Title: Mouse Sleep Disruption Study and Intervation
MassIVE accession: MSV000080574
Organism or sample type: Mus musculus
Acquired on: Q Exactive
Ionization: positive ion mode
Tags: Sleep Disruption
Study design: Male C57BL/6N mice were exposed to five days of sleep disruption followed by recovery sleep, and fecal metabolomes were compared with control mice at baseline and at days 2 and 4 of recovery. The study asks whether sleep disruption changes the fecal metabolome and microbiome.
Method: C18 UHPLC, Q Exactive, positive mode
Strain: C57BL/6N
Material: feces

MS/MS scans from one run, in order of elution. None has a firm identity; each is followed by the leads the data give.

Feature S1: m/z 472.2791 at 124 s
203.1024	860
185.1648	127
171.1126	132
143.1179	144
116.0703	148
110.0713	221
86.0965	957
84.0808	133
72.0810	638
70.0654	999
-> Low-mass fragments fit 116.0703 C5H10NO2+, 86.0965 C5H12N+, 84.0808 C5H10N+, 72.0810 C4H10N+, 70.0654 C4H8N+. Commonly read as 86.0965 (leucine or isoleucine immonium), 70.0654 (proline immonium), though other structures fit. Tentative formulas, best first: C26H38N3O5+ (score 0.10, explains 100%).

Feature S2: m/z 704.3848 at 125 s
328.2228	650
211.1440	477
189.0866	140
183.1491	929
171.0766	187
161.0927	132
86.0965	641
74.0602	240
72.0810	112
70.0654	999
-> Tentative composition C30H54N7O12+.
Peaks:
211.1440 C11H19N2O2+
189.0866 C7H13N2O4+
183.1491 C10H19N2O+
171.0766 C7H11N2O3+
161.0927 C6H13N2O3+
86.0965 C5H12N+
74.0602 C3H8NO+
72.0810 C4H10N+
70.0654 C4H8N+

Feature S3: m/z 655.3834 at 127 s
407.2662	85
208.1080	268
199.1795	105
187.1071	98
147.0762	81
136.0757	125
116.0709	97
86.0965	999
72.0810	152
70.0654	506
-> Low-mass fragments fit 147.0762 C5H11N2O3+, 116.0709 C5H10NO2+, 86.0965 C5H12N+, 72.0810 C4H10N+, 70.0654 C4H8N+. Commonly read as 86.0965 (leucine or isoleucine immonium), 70.0654 (proline immonium), though other structures fit.

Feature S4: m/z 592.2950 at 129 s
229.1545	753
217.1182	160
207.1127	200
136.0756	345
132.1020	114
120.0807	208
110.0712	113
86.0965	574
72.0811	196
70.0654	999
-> Tentative composition C26H43N5NaO9+. This ion alone may not settle the call.
Peaks:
217.1182 C9H17N2O4+
207.1127 C11H15N2O2+
136.0756 C8H10NO+
132.1020 C6H14NO2+
120.0807 C8H10N+
110.0712 C5H8N3+
86.0965 C5H12N+
72.0811 C4H10N+
70.0654 C4H8N+

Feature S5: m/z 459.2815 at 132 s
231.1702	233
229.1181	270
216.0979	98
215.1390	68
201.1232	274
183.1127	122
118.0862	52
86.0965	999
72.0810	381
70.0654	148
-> Tentative composition C21H39N4O7+.
Peaks:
231.1702 C11H23N2O3+
229.1181 C10H17N2O4+
216.0979 C8H14N3O4+
215.1390 C10H19N2O3+
201.1232 C9H17N2O3+
183.1127 C9H15N2O2+
118.0862 C5H12NO2+
86.0965 C5H12N+
72.0810 C4H10N+
70.0654 C4H8N+

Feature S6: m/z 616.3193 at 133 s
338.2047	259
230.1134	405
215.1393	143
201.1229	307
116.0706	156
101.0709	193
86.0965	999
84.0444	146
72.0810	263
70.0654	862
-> Low-mass fragments fit 116.0706 C5H10NO2+, 101.0709 C4H9N2O+, 86.0965 C5H12N+, 84.0444 C4H6NO+, 72.0810 C4H10N+, 70.0654 C4H8N+. Commonly read as 86.0965 (leucine or isoleucine immonium), 70.0654 (proline immonium), though other structures fit.

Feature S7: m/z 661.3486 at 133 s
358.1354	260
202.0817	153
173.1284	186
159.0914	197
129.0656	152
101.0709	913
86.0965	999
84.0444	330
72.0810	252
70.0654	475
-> Low-mass fragments fit 159.0914 C10H11N2+, 129.0656 C5H9N2O2+, 101.0709 C4H9N2O+, 86.0965 C5H12N+, 84.0444 C4H6NO+, 72.0810 C4H10N+, 70.0654 C4H8N+. Commonly read as 159.0914 (tryptophan immonium), 84.0444 (glutamate or glutamine fragment), 70.0654 (proline immonium), though other structures fit.

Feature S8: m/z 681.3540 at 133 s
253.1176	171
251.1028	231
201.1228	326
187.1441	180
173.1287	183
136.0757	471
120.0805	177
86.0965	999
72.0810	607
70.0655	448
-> Low-mass fragments fit 120.0805 C8H10N+, 86.0965 C5H12N+, 72.0810 C4H10N+, 70.0655 C4H8N+. Commonly read as 120.0805 (phenylalanine immonium), 86.0965 (leucine or isoleucine immonium), 70.0655 (proline immonium), though other structures fit.

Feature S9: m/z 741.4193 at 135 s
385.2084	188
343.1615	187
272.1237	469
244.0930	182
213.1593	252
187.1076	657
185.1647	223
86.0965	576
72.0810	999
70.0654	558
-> Low-mass fragments fit 86.0965 C5H12N+, 72.0810 C4H10N+, 70.0654 C4H8N+. Commonly read as 86.0965 (leucine or isoleucine immonium), 70.0654 (proline immonium), though other structures fit.

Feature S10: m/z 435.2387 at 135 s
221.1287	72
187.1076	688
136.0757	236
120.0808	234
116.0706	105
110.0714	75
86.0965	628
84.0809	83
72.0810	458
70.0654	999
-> Low-mass fragments fit 120.0808 C8H10N+, 116.0706 C5H10NO2+, 86.0965 C5H12N+, 84.0809 C5H10N+, 72.0810 C4H10N+, 70.0654 C4H8N+. Commonly read as 120.0808 (phenylalanine immonium), 86.0965 (leucine or isoleucine immonium), 70.0654 (proline immonium), though other structures fit. Tentative formulas, best first: C25H31N4O3+ (score 0.20, explains 88%).

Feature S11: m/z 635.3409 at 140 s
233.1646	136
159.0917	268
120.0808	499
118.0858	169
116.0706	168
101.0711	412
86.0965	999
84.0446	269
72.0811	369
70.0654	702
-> Low-mass fragments fit 159.0917 C10H11N2+, 120.0808 C8H10N+, 118.0858 C5H12NO2+, 116.0706 C5H10NO2+, 101.0711 C4H9N2O+, 86.0965 C5H12N+, 84.0446 C4H6NO+, 72.0811 C4H10N+, 70.0654 C4H8N+. Commonly read as 159.0917 (tryptophan immonium), 120.0808 (phenylalanine immonium), 86.0965 (leucine or isoleucine immonium), though other structures fit.

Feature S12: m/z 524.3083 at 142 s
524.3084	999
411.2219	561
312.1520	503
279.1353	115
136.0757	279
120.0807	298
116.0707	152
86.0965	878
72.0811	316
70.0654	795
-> Low-mass fragments fit 120.0807 C8H10N+, 116.0707 C5H10NO2+, 86.0965 C5H12N+, 72.0811 C4H10N+, 70.0654 C4H8N+. Commonly read as 120.0807 (phenylalanine immonium), 86.0965 (leucine or isoleucine immonium), 70.0654 (proline immonium), though other structures fit.

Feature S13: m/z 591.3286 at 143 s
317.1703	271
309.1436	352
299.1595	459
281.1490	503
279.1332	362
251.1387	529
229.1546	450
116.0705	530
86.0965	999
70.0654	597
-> Low-mass fragments fit 116.0705 C5H10NO2+, 86.0965 C5H12N+, 70.0654 C4H8N+. Commonly read as 86.0965 (leucine or isoleucine immonium), 70.0654 (proline immonium), though other structures fit.

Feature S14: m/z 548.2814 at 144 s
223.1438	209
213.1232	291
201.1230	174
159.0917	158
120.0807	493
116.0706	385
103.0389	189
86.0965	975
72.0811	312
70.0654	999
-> Low-mass fragments fit 159.0917 C10H11N2+, 120.0807 C8H10N+, 116.0706 C5H10NO2+, 103.0389 C4H7O3+, 86.0965 C5H12N+, 72.0811 C4H10N+, 70.0654 C4H8N+. Commonly read as 159.0917 (tryptophan immonium), 120.0807 (phenylalanine immonium), 86.0965 (leucine or isoleucine immonium), though other structures fit. Tentative formulas, best first: C24H42N3O11+ (score 0.09, explains 97%).

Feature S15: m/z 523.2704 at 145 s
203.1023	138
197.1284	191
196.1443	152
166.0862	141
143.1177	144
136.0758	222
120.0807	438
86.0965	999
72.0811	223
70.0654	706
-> Low-mass fragments fit 120.0807 C8H10N+, 86.0965 C5H12N+, 72.0811 C4H10N+, 70.0654 C4H8N+. Commonly read as 120.0807 (phenylalanine immonium), 86.0965 (leucine or isoleucine immonium), 70.0654 (proline immonium), though other structures fit.

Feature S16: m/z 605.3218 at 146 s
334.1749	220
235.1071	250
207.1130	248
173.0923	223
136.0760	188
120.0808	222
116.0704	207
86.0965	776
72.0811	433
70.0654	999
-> Low-mass fragments fit 136.0760 C8H10NO+, 120.0808 C8H10N+, 116.0704 C5H10NO2+, 86.0965 C5H12N+, 72.0811 C4H10N+, 70.0654 C4H8N+. Commonly read as 136.0760 (tyrosine immonium), 120.0808 (phenylalanine immonium), 86.0965 (leucine or isoleucine immonium), though other structures fit.

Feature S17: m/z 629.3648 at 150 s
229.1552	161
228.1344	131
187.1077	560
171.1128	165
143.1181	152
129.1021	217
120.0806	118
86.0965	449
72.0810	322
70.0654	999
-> Low-mass fragments fit 143.1181 C7H15N2O+, 120.0806 C8H10N+, 86.0965 C5H12N+, 72.0810 C4H10N+, 70.0654 C4H8N+. Commonly read as 86.0965 (leucine or isoleucine immonium), 70.0654 (proline immonium), though other structures fit.

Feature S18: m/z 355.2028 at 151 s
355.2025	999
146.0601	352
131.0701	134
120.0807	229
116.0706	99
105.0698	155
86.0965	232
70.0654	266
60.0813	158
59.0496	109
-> C21H27N2O3+; most likely C21H27N2O3 as [M]+. No structure assigned.
Chance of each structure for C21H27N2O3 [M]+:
0.22 C[N+](C)(C)C(Cc1ccccc1)C(=O)NC(Cc1ccccc1)C(=O)O (in silico)
0.78 not listed
Peaks:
355.2025 C21H27N2O3+ (precursor)
146.0601 C9H8NO+
131.0701 C6H11O3+
120.0807 C8H10N+
116.0706 C5H10NO2+
105.0698 C8H9+
86.0965 C5H12N+
70.0654 C4H8N+
60.0813 C3H10N+
59.0496 C3H7O+

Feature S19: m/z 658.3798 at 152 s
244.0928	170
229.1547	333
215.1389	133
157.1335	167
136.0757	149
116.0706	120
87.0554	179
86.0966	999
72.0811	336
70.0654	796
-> Low-mass fragments fit 116.0706 C5H10NO2+, 87.0554 C3H7N2O+, 86.0966 C5H12N+, 72.0811 C4H10N+, 70.0654 C4H8N+. Commonly read as 86.0966 (leucine or isoleucine immonium), 70.0654 (proline immonium), though other structures fit.

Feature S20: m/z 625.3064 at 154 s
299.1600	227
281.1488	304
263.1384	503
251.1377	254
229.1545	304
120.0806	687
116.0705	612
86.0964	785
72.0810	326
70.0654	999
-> Tentative composition C29H45N4O11+.
Peaks:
299.1600 C14H23N2O5+
281.1488 C14H21N2O4+
263.1384 C14H19N2O3+
251.1377 C13H19N2O3+
229.1545 C11H21N2O3+
120.0806 C8H10N+
116.0705 C5H10NO2+
86.0964 C5H12N+
72.0810 C4H10N+
70.0654 C4H8N+

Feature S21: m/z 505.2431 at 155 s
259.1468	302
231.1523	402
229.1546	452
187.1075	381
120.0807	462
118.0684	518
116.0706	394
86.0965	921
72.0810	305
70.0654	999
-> Low-mass fragments fit 120.0807 C8H10N+, 116.0706 C5H10NO2+, 86.0965 C5H12N+, 72.0810 C4H10N+, 70.0654 C4H8N+. Commonly read as 120.0807 (phenylalanine immonium), 86.0965 (leucine or isoleucine immonium), 70.0654 (proline immonium), though other structures fit.

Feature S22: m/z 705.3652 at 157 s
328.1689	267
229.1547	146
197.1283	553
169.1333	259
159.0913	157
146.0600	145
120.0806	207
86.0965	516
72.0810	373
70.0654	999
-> Tentative composition C33H50N7O10+. The selected precursor is its M+1 isotope peak.

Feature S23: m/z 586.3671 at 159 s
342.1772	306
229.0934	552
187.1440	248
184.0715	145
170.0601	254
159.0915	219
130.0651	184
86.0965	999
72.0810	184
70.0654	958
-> Low-mass fragments fit 159.0915 C10H11N2+, 130.0651 C9H8N+, 86.0965 C5H12N+, 72.0810 C4H10N+, 70.0654 C4H8N+. Commonly read as 159.0915 (tryptophan immonium), 130.0651 (indole methylene), 70.0654 (proline immonium), though other structures fit.

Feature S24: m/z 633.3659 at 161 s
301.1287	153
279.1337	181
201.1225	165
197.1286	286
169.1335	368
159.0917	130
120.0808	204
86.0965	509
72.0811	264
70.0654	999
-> Low-mass fragments fit 159.0917 C10H11N2+, 120.0808 C8H10N+, 86.0965 C5H12N+, 72.0811 C4H10N+, 70.0654 C4H8N+. Commonly read as 120.0808 (phenylalanine immonium), 86.0965 (leucine or isoleucine immonium), 70.0654 (proline immonium), though other structures fit.

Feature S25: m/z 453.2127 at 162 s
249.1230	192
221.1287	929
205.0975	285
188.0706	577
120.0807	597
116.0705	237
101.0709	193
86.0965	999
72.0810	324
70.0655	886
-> Tentatively CC(O)C(N)C(=O)NC(Cc1ccccc1)C(=O)NC(Cc1c[nH]c2ccccc12)C(=O)O or a related isomer (C24H28N4O5, [M+H]+).
Chance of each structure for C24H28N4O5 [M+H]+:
0.69 CC(O)C(N)C(=O)NC(Cc1ccccc1)C(=O)NC(Cc1c[nH]c2ccccc12)C(=O)O
0.31 not listed
Peaks:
249.1230 C13H17N2O3+
221.1287 C12H17N2O2+
205.0975 C11H13N2O2+
188.0706 C11H10NO2+
120.0807 C8H10N+
116.0705 C5H10NO2+
101.0709 C4H9N2O+
86.0965 C5H12N+
72.0810 C4H10N+
70.0655 C4H8N+

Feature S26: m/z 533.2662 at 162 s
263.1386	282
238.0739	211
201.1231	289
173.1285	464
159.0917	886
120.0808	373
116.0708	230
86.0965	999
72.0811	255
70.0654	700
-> Low-mass fragments fit 159.0917 C10H11N2+, 120.0808 C8H10N+, 116.0708 C5H10NO2+, 86.0965 C5H12N+, 72.0811 C4H10N+, 70.0654 C4H8N+. Commonly read as 159.0917 (tryptophan immonium), 120.0808 (phenylalanine immonium), 86.0965 (leucine or isoleucine immonium), though other structures fit.

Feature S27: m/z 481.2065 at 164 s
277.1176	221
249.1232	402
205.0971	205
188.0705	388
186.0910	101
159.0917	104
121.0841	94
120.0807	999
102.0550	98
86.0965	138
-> Tentatively NC(Cc1ccccc1)C(=O)NC(CCC(=O)O)C(=O)NC(Cc1c[nH]c2ccccc12)C(=O)O or a related isomer (C25H28N4O6, [M+H]+).
Chance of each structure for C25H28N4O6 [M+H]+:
0.40 NC(Cc1ccccc1)C(=O)NC(CCC(=O)O)C(=O)NC(Cc1c[nH]c2ccccc12)C(=O)O
0.06 NC(CCC(=O)O)C(=O)NC(Cc1ccccc1)C(=O)NC(Cc1c[nH]c2ccccc12)C(=O)O
0.54 not listed
Peaks:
277.1176 C14H17N2O4+
249.1232 C13H17N2O3+
205.0971 C11H13N2O2+
188.0705 C11H10NO2+
186.0910 C12H12NO+
159.0917 C10H11N2+
120.0807 C8H10N+
102.0550 C4H8NO2+
86.0965 C5H12N+

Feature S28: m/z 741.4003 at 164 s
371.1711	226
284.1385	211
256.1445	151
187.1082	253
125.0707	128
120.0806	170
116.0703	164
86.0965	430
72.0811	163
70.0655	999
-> Low-mass fragments fit 120.0806 C8H10N+, 116.0703 C5H10NO2+, 86.0965 C5H12N+, 72.0811 C4H10N+, 70.0655 C4H8N+. Commonly read as 120.0806 (phenylalanine immonium), 86.0965 (leucine or isoleucine immonium), 70.0655 (proline immonium), though other structures fit.

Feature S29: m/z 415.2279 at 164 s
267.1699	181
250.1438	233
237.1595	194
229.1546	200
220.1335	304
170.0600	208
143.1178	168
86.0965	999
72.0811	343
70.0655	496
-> Low-mass fragments fit 86.0965 C5H12N+, 72.0811 C4H10N+, 70.0655 C4H8N+. Commonly read as 86.0965 (leucine or isoleucine immonium), 70.0655 (proline immonium), though other structures fit.

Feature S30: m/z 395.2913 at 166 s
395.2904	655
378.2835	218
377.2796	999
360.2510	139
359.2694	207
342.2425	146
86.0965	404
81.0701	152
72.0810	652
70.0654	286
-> C22H39N2O4+; most likely C22H38N2O4 as [M+H]+. No structure assigned.
Peaks:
395.2904 C22H39N2O4+ (precursor)
377.2796 C22H37N2O3+ (loss of H2O)
360.2510 C22H34NO3+ (loss of H2O + NH3)
359.2694 C22H35N2O2+ (loss of 2 H2O)
342.2425 C22H32NO2+ (loss of 2 H2O + NH3)
86.0965 C5H12N+
81.0701 C6H9+
72.0810 C4H10N+
70.0654 C4H8N+

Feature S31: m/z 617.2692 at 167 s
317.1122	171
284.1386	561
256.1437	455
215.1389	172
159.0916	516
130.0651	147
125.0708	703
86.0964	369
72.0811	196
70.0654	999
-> C32H37N6O7+; most likely C32H36N6O7 as [M+H]+. No structure assigned. Likely class: Polypeptides.
Chance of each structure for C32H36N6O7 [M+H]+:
0.12 O=C(O)CCC(NC(=O)C(Cc1c[nH]c2ccccc12)NC(=O)C(Cc1c[nH]c2ccccc12)NC(=O)C1CCCN1)C(=O)O (in silico)
0.03 NC(Cc1c[nH]c2ccccc12)C(=O)N1CCCC1C(=O)NC(Cc1c[nH]c2ccccc12)C(=O)NC(CCC(=O)O)C(=O)O (in silico)
0.85 not listed
Peaks:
284.1386 C16H18N3O2+
256.1437 C15H18N3O+
215.1389 C10H19N2O3+
159.0916 C10H11N2+
130.0651 C9H8N+
125.0708 C6H9N2O+
86.0964 C5H12N+
72.0811 C4H10N+
70.0654 C4H8N+

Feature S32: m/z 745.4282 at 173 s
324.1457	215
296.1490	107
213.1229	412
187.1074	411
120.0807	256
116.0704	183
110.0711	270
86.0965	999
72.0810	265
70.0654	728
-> Low-mass fragments fit 120.0807 C8H10N+, 116.0704 C5H10NO2+, 86.0965 C5H12N+, 72.0810 C4H10N+, 70.0654 C4H8N+. Commonly read as 120.0807 (phenylalanine immonium), 86.0965 (leucine or isoleucine immonium), 70.0654 (proline immonium), though other structures fit.

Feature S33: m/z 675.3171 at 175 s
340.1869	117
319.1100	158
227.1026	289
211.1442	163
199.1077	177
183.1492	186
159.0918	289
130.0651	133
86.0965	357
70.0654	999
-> Low-mass fragments fit 130.0651 C9H8N+, 86.0965 C5H12N+, 70.0654 C4H8N+. Commonly read as 86.0965 (leucine or isoleucine immonium), 70.0654 (proline immonium), though other structures fit. Tentative formulas, best first: C27H51N2O17+ (score 0.10, explains 93%).

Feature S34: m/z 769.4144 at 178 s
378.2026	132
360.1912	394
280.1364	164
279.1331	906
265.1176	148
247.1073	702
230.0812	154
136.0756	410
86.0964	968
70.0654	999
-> C44H57N4O8+; most likely C22H28N2O4 as [2M+H]+. No structure assigned. This ion alone may not settle the call.
Peaks:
378.2026 C19H28N3O5+
360.1912 C19H26N3O4+
279.1331 C14H19N2O4+
265.1176 C13H17N2O4+
247.1073 C13H15N2O3+
230.0812 C13H12NO3+
136.0756 C8H10NO+
86.0964 C5H12N+
70.0654 C4H8N+
